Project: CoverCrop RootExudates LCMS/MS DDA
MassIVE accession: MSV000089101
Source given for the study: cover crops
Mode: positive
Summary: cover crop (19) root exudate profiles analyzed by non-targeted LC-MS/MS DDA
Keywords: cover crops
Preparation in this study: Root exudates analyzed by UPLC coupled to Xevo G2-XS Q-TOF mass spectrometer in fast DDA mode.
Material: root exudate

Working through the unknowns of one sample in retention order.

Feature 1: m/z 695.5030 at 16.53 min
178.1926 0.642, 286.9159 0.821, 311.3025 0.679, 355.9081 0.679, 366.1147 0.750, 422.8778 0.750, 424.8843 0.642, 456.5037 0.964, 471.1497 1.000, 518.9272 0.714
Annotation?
Reads as inorganic or metal-containing ion. Confidence 0.65.

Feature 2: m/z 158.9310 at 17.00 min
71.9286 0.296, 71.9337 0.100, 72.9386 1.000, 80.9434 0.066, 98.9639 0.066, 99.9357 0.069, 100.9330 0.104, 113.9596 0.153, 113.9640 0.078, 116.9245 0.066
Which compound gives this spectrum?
Reads as inorganic or metal-containing ion. Confidence 0.65.

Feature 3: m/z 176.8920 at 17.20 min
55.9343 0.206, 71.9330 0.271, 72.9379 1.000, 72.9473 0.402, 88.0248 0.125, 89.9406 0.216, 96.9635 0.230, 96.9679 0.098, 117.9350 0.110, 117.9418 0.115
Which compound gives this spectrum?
Reads as inorganic or metal-containing ion. Confidence 0.65.
